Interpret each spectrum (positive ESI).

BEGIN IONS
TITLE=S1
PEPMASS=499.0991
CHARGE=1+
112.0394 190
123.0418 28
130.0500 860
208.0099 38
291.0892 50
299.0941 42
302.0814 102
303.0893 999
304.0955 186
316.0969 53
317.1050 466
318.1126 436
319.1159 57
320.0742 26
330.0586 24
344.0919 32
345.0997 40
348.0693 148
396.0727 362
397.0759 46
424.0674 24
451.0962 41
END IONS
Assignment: Small ions: 130.0500 C5H8NO3+, 112.0394 C5H6NO2+. Tentative formulas, best first: C23H19N2O11+ (score 0.16, explains 98%). It comes off at 6.0 min.

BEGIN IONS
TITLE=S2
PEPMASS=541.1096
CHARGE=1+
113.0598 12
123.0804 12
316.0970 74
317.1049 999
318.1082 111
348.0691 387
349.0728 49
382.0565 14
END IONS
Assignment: Tentative formulas, best first: C25H21N2O12+ (score 0.18, explains 100%). It comes off at 5.2 min.

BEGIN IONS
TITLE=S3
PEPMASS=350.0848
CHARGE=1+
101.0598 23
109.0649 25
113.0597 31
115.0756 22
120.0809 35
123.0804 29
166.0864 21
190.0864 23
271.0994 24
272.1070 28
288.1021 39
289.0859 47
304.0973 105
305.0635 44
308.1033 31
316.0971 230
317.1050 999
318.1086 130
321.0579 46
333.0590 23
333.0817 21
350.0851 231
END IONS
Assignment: Tentative composition C20H16NO3S+. It comes off at 4.0 min.
Fragment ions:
m/z 289.0859 C19H13O3+ (loss of CH3NS)
m/z 304.0973 C19H14NO3+ (loss of CH2S)
m/z 305.0635 C19H13O2S+ (loss of CH3NO)
m/z 316.0971 C20H14NO3+ (loss of H2S)
m/z 317.1050 C20H15NO3+•
m/z 321.0579 C19H13O3S+ (loss of CH3N)
m/z 350.0851 C20H16NO3S+ (precursor)

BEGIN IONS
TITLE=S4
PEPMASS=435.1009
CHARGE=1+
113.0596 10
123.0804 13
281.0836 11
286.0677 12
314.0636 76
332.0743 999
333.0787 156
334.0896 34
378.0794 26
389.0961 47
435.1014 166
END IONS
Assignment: C23H19N2O5S+; most likely C23H18N2O5S as [M+H]+. No structure assigned. Class: Carboxylic acids and derivatives. It comes off at 5.2 min.
Fragment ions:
m/z 314.0636 C20H12NOS+ (loss of C3H7NO4)
m/z 332.0743 C20H14NO2S+ (loss of C3H5NO3)
m/z 389.0961 C22H17N2O3S+ (loss of CH2O2)
m/z 435.1014 C23H19N2O5S+ (precursor)

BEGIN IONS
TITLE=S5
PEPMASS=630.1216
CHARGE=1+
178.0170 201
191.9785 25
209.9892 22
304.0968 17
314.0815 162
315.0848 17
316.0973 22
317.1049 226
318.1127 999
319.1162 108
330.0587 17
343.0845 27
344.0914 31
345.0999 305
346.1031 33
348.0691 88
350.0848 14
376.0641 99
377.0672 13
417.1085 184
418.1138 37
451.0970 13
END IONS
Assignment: Tentative formulas, best first: C27H29KNO14+ (score 0.15, explains 100%). It comes off at 4.5 min.

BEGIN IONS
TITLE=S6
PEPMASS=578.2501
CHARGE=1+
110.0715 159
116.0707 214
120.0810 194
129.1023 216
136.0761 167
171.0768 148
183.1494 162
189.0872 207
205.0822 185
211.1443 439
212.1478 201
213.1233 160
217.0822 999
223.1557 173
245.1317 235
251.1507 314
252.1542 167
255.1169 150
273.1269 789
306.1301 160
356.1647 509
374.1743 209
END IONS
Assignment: Small ions: 136.0761 C8H10NO+, 129.1023 C6H13N2O+, 120.0810 C8H10N+, 116.0707 C5H10NO2+. Possible markers: 136.0761 (tyrosine immonium), 120.0810 (phenylalanine immonium). It comes off at 2.8 min.

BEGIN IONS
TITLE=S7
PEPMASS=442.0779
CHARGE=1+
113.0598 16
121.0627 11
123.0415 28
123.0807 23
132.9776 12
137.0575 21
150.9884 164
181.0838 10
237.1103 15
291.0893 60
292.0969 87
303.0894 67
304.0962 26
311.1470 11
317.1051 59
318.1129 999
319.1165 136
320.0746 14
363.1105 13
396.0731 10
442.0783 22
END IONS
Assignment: Tentative formulas, best first: C16H21NNaO10S+ (score 0.11, explains 95%). It comes off at 6.7 min.

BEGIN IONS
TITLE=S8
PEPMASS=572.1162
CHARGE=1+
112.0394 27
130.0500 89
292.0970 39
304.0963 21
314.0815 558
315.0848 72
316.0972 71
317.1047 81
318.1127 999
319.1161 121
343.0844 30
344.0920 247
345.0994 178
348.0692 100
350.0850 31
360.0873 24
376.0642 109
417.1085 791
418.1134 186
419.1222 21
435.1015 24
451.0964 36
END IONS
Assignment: Tentative composition C29H23ClN5O4S+. It comes off at 3.8 min.
Fragment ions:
m/z 130.0500 C5H8NO3+
m/z 417.1085 C26H22ClOS+ (loss of C3HN5O3)

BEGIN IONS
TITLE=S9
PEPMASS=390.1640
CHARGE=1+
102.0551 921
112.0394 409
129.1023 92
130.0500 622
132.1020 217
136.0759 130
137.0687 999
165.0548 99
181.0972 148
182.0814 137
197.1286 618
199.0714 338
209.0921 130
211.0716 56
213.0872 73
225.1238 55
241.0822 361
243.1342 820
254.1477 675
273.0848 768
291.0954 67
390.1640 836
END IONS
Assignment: Small ions: 136.0759 C8H10NO+, 132.1020 C6H14NO2+, 130.0500 C5H8NO3+, 129.1023 C6H13N2O+, 112.0394 C5H6NO2+, 102.0551 C4H8NO2+. Tentative formulas, best first: C17H25N3NaO6+ (score 0.11, explains 100%). It comes off at 1.9 min.

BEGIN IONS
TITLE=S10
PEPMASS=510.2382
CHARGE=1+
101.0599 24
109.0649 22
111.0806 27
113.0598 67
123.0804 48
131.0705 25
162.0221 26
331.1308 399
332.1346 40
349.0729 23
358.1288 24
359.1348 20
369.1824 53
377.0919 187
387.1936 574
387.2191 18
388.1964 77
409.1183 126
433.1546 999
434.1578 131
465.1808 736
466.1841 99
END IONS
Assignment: Losses from the precursor: C2H7N to 465.1808. Small ions: 113.0598 C6H9O2+. It comes off at 6.6 min.

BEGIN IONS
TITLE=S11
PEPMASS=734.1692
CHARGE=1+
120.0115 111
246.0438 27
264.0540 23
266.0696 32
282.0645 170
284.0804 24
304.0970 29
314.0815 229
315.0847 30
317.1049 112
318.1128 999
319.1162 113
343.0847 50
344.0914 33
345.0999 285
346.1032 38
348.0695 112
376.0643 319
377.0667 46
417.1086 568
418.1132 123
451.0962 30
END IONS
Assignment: Tentative formulas, best first: C40H32NO11S+ (score 0.43, explains 100%). It comes off at 4.2 min.

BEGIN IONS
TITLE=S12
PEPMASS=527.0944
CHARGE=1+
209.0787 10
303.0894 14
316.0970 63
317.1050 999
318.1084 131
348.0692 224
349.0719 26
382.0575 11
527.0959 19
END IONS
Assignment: Tentative formulas, best first: C25H23N2O7S2+ (score 0.12, explains 100%). It comes off at 5.0 min.

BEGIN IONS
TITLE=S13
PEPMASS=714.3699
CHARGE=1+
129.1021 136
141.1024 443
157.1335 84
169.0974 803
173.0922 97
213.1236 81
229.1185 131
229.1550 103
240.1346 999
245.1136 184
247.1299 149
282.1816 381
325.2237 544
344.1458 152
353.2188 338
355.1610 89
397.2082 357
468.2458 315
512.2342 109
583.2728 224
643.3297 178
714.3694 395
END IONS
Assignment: Small ions: 169.0974 C8H13N2O2+, 141.1024 C7H13N2O+. It comes off at 3.1 min.

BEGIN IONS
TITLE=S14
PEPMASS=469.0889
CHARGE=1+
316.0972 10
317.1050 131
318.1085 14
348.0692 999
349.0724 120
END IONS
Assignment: Tentative formulas, best first: C23H21N2O5S2+ (score 0.20, explains 100%). It comes off at 4.1 min.

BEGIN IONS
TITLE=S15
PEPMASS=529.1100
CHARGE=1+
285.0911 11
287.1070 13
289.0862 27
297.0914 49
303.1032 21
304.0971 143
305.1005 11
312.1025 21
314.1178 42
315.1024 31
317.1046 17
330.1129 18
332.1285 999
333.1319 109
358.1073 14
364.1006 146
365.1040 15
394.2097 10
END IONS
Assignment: Tentative formulas, best first: C25H25N2O7S2+ (score 0.14, explains 98%). It comes off at 4.2 min.

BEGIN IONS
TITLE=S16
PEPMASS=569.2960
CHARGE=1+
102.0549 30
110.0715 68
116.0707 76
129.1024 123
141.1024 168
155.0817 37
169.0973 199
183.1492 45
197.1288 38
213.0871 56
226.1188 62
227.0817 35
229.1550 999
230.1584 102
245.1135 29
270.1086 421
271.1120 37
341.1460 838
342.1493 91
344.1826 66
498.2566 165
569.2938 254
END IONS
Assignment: Tentative composition C30H41N4O7+. Another ion of the same compound would help confirm this. It comes off at 2.3 min.
Fragment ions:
m/z 110.0715 C5H8N3+
m/z 116.0707 C5H10NO2+
m/z 129.1024 C6H13N2O+
m/z 141.1024 C7H13N2O+
m/z 169.0973 C8H13N2O2+
m/z 183.1492 C10H19N2O+
m/z 213.0871 C9H13N2O4+
m/z 226.1188 C10H16N3O3+
m/z 229.1550 C11H21N2O3+
m/z 270.1086 C11H16N3O5+
m/z 341.1460 C14H21N4O6+
m/z 344.1826 C15H26N3O6+
m/z 569.2938 C30H41N4O7+ (precursor)

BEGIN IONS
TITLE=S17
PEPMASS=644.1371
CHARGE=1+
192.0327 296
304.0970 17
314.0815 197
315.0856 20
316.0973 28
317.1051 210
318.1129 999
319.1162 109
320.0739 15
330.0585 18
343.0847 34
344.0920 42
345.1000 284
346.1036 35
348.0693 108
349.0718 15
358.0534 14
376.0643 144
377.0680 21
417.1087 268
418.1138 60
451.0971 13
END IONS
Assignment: Tentative formulas, best first: C26H31NO16P+ (score 0.10, explains 100%). It comes off at 4.6 min.

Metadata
Species: Streptomyces sp.
Mass spectrometer: Q Exactive
Extract: methanol
Time: 14 days
Method: C18 reversed phase, positive mode DDA, Q Exactive
Material: culture extract
Medium: ISP-2 agar
Dataset: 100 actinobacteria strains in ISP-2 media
